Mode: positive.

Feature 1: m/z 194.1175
strong (>30%): 135.0440 [C8H7O2+ (loss of C3H9N)] 194.1174 [C11H16NO2+ precursor]
medium (5-30%): 58.0659 [C3H8N+ (loss of C8H8O2)]
weak (<5%): 107.0491 [C7H7O+ (loss of C4H9NO)] 188.9245
Identity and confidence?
Tentatively (4-carboxyphenyl)methyl-trimethylazanium, C[N+](C)(C)Cc1ccc(C(=O)O)cc1 (C11H16NO2, [M]+). Retention time: 0.0 min.
Candidates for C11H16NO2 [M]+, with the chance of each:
  (4-carboxyphenyl)methyl-trimethylazanium, C[N+](C)(C)Cc1ccc(C(=O)O)cc1: 0.57
  (3-carboxyphenyl)methyl-trimethylazanium, C[N+](C)(C)Cc1cccc(C(=O)O)c1: 0.06
  other: 0.37

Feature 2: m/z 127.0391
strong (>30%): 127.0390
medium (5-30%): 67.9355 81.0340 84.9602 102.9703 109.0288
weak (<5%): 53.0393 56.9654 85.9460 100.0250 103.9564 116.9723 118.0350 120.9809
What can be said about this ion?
The ion is C6H7O3+. Another ion of the same compound would help confirm this. Retention time: 0.0 min.

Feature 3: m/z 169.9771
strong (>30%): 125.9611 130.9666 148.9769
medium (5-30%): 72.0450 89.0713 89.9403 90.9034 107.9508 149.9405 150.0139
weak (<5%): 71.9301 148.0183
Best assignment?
Reads as inorganic or metal-containing ion. Retention time: 0.1 min.

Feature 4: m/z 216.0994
strong (>30%): 157.0259 [C8H6NaO2+ (loss of C3H9N)]
medium (5-30%): 84.9602 216.0996 [C11H15NNaO2+ precursor]
weak (<5%): 158.0291
Identity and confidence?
C11H15NNaO2+; most likely C11H15NO2 as [M+Na]+. No structure assigned. This scan alone may not settle the call. Retention time: 0.2 min.

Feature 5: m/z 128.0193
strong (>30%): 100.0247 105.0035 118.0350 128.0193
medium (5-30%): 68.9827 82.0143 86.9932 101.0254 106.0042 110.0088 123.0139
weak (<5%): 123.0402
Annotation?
Reads as magnesium adduct ion (MgC3H6NO3+). Retention time: 0.2 min.

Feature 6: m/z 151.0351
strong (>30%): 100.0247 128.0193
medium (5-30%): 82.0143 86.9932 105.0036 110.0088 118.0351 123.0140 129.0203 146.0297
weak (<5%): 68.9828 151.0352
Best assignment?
Reads as magnesium adduct ion (MgC5H7N2O2+). Retention time: 0.2 min.

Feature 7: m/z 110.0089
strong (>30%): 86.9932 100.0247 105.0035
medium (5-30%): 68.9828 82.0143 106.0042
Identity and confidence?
Reads as magnesium adduct ion (MgC3H4NO2+). Retention time: 0.2 min.

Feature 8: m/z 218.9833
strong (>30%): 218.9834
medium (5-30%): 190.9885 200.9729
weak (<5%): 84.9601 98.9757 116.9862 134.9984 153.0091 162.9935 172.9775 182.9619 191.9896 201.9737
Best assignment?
Reads as inorganic or metal-containing ion. This scan alone may not settle the call. Retention time: 0.2 min.

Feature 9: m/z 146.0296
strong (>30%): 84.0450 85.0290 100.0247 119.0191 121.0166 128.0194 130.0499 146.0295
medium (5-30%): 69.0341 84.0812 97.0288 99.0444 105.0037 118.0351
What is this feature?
Reads as magnesium adduct ion (MgC3H8NO4+). This scan alone may not settle the call. Retention time: 0.2 min.

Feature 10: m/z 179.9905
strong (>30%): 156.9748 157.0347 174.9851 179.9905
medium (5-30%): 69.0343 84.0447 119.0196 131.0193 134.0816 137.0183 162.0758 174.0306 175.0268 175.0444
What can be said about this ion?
Reads as inorganic or metal-containing ion. This scan alone may not settle the call. Retention time: 0.2 min.

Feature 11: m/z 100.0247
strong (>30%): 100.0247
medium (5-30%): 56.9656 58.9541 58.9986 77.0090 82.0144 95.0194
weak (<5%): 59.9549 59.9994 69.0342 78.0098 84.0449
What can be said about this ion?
Reads as magnesium adduct ion (MgC2H6NO2+). Retention time: 0.3 min.

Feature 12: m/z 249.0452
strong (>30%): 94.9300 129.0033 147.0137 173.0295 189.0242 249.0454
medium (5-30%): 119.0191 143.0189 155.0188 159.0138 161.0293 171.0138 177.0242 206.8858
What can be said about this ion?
Neutral losses: C2H4O2 to 189.0242. Formula: undetermined. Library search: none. Retention time: 0.3 min.

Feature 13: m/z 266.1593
strong (>30%): 104.1073 [C5H14NO+ (loss of C6H10O5)] 248.1127 266.1595 [C11H24NO6+ precursor]
medium (5-30%): 86.0605 [C4H8NO+ (loss of C7H16O5)] 87.0445 [C4H7O2+ (loss of C7H17NO4)] 98.0605 [C5H8NO+ (loss of C6H16O5)] 116.0708 [C5H10NO2+ (loss of C6H14O4)] 182.0812 [C9H12NO3+ (loss of C2H12O3)] 230.1021
weak (<5%): 97.0287 [C5H5O2+ (loss of C6H19NO4)] 104.0709 [C4H10NO2+ (loss of C7H14O4)] 114.8934 194.0809 249.1157
What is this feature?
The ion is C11H24NO6+. Retention time: 0.3 min.

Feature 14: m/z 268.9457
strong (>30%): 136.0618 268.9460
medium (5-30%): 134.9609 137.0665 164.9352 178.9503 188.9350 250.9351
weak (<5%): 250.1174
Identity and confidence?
Reads as inorganic or metal-containing ion. This scan alone may not settle the call. Retention time: 0.3 min.

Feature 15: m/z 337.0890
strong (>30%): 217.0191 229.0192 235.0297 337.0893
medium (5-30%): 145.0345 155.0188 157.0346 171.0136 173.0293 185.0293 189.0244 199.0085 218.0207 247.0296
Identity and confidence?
Best ion formula, uncertain: C14H18NaO8+. Another ion of the same compound would help confirm this. Much of the strong signal is not assigned to this ion. Retention time: 0.3 min.

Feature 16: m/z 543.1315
strong (>30%): 381.0788 [C15H18NaO10+ (loss of C6H10O5)] 543.1318 [C21H28NaO15+ precursor]
medium (5-30%): 363.0685 [C15H16NaO9+ (loss of C6H12O6)]
weak (<5%): 70.9056 320.7627
Identity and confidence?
C21H28NaO15+; most likely C21H28O15 as [M+Na]+. No structure assigned. Retention time: 0.3 min.

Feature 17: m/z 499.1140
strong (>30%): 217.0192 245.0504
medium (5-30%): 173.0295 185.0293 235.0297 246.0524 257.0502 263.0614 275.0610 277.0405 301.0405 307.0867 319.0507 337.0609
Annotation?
Neutral losses: C6H10O5 to 337.0609, C6H12O6 to 319.0507. Formula: undetermined. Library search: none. Retention time: 0.3 min.

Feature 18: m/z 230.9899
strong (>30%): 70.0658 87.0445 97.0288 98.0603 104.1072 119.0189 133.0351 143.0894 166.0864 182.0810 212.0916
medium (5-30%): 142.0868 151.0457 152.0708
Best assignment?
Formula: undetermined. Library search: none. Retention time: 0.3 min.

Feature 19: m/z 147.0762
strong (>30%): 84.0449 [C4H6NO+ (loss of CH5NO2)] 87.0446 [C4H7O2+ (loss of CH4N2O)] 130.0499 [C5H8NO3+ (loss of NH3)]
medium (5-30%): 86.0605 [C4H8NO+ (loss of CH3NO2)] 102.0553 [C4H8NO2+ (loss of CH3NO)]
weak (<5%): 119.0494
Annotation?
[M+H]+ of C5H10N2O3, probably Glutamine, NC(=O)CCC(N)C(=O)O. Retention time: 0.3 min.
Candidates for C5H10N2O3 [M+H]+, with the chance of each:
  Glutamine, NC(=O)CCC(N)C(=O)O: 0.86
  other: 0.14

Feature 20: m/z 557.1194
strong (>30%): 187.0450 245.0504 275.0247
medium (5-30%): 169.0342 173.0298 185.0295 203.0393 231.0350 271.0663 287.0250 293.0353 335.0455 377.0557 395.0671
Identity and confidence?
Neutral losses: C6H10O5 to 395.0671, C6H12O6 to 377.0557. Formula candidates: C29H21N2O10+, score 0.10. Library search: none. Retention time: 0.3 min.

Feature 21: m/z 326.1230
strong (>30%): 97.0289 [C5H5O2+] 123.0442 [C7H7O2+] 136.0757 [C8H10NO+ (loss of C7H10O6)] 148.0756 [C9H10NO+ (loss of C6H10O6)] 165.0547 [C9H9O3+ (loss of C6H11NO4)] 182.0811 [C9H12NO3+ (loss of C6H8O4)] 280.1177 [C14H18NO5+ (loss of CH2O2)] 308.1125 [C15H18NO6+ (loss of H2O)] 326.1229 [C15H20NO7+ precursor]
medium (5-30%): 107.0494 [C7H7O+] 127.0392 [C6H7O3+ (loss of C9H13NO4)] 144.0656 [C6H10NO3+ (loss of C9H10O4)] 147.0438 [C9H7O2+ (loss of C6H13NO5)] 194.0812 [C10H12NO3+ (loss of C5H8O4)]
Best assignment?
Likely N-Fructosyl tyrosine, O=C(O)C(Cc1ccc(O)cc1)NCC1(O)OC(CO)C(O)C1O or a close isomer (C15H21NO8, [M+H-H2O]+). Retention time: 0.4 min.
Candidates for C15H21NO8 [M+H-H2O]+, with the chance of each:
  N-Fructosyl tyrosine, O=C(O)C(Cc1ccc(O)cc1)NCC1(O)OC(CO)C(O)C1O: 0.25
  N-(1-deoxy-fructopyranos-1-yl)-tyrosine betaine, O=C(O)C(Cc1ccc(O)cc1)NCC1(O)OCC(O)C(O)C1O: 0.12
  O=C(O)C(Cc1ccc(O)cc1)NCC(=O)C(O)C(O)C(O)CO: 0.08
  O=C(O)C(Cc1ccc(O)cc1)NC1(CO)OC(CO)C(O)C1O: 0.07
  other: 0.48

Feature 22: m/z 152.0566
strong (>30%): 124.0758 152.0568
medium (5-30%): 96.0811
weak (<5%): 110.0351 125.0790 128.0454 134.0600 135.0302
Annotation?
The ion is C5H6N5O+. Retention time: 0.4 min.

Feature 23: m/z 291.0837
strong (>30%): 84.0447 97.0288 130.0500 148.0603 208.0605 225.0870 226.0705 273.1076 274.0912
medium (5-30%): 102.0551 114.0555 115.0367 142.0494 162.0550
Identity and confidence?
Fragments with one fitting formula: 148.0603 C5H10NO4+, 130.0500 C5H8NO3+, 114.0555 C5H8NO2+, 102.0551 C4H8NO2+, 97.0288 C5H5O2+, 84.0447 C4H6NO+. Often a marker: 84.0447 (glutamate or glutamine fragment); isomers are possible. Formula: undetermined. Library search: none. Retention time: 0.4 min.

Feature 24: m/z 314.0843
strong (>30%): 97.0288 [C5H5O2+] 136.0617 296.0746 [C11H15NNaO7+ (loss of H2O)] 314.0851 [C11H17NNaO8+ precursor]
medium (5-30%): 143.0161 164.0569 178.0720 [C6H12NO5+ (loss of C5H5NaO3)] 278.0661
weak (<5%): 224.0538 [C8H11NNaO5+ (loss of C3H6O3)]
Identity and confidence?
Best ion formula, uncertain: C11H17NNaO8+. Retention time: 0.4 min.

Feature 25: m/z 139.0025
strong (>30%): 68.9978 [C3HO2+ (loss of C3H2O2)] 111.0079 [C5H3O3+ (loss of CO)]
medium (5-30%): 98.9846 111.0442 129.0183
weak (<5%): 55.0186 [C3H3O+ (loss of C3O3)] 83.0498 95.0496 113.9640 122.0602 139.0027 [C6H3O4+ precursor]
Identity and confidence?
The ion is C6H3O4+. This scan alone may not settle the call. Retention time: 0.4 min.
Candidates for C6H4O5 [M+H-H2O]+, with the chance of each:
  4-hydroxy-6-oxopyran-3-carboxylic acid, O=C(O)c1coc(=O)cc1O: 0.13
  2-hydroxy-6-oxopyran-4-carboxylic acid, O=C(O)c1cc(O)oc(=O)c1: 0.08
  4-hydroxy-6-oxopyran-2-carboxylic acid, O=C(O)c1cc(O)cc(=O)o1: 0.07
  other: 0.72

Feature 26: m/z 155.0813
strong (>30%): 72.9378 94.0655 [C6H8N+ (loss of CH3NO2)] 112.0759 [C6H10NO+ (loss of HNCO)] 113.9639
medium (5-30%): 56.9656 90.9481 110.0715 131.9741 138.0547 [C7H8NO2+ (loss of NH3)] 155.0812 [C7H11N2O2+ precursor]
weak (<5%): 130.9822 132.9584
Best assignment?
C7H11N2O2+; most likely C7H10N2O2 as [M+H]+. No structure assigned. Retention time: 0.4 min.

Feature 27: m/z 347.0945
strong (>30%): 303.1046 [C11H20NaO8+ (loss of CO2)] 347.0946 [C12H20NaO10+ precursor]
medium (5-30%): 208.9960 261.0946 [C9H18NaO7+ (loss of C3H2O3)]
weak (<5%): 72.0815 90.9219 136.0618 157.0484 184.0579 254.3089 331.1885
Best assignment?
C12H20NaO10+; most likely C12H20O10 as [M+Na]+. No structure assigned. This scan alone may not settle the call. Retention time: 0.5 min.
Candidates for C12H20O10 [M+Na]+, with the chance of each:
  CC(O)COC1OC(COC(=O)CC(=O)O)C(O)C(O)C1O (in silico): 0.10
  other: 0.90

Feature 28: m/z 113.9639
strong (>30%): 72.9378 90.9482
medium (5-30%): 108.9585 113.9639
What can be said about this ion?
Reads as iron adduct ion (FeC2H4NO+). Retention time: 0.5 min.

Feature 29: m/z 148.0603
strong (>30%): 84.0450 [C4H6NO+ (loss of CH2O2 + H2O)] 130.0498 [C5H8NO3+ (loss of H2O)]
medium (5-30%): 91.0545 97.0080 102.0554 [C4H8NO2+ (loss of CH2O2)] 103.0546 107.9508 119.0497 121.0648 125.9609 130.0290 130.9664 148.0599 [C5H10NO4+ precursor]
weak (<5%): 120.0235
What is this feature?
[M+H]+ of C5H9NO4, probably glutamic acid, NC(CCC(=O)O)C(=O)O. Retention time: 0.5 min.
Candidates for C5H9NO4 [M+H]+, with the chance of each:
  glutamic acid, NC(CCC(=O)O)C(=O)O: 0.90
  other: 0.10

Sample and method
MS platform: Q Exactive
Method: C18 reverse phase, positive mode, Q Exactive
Run type: blank
Dataset: ONR Primary - Stool and Plasma
MassIVE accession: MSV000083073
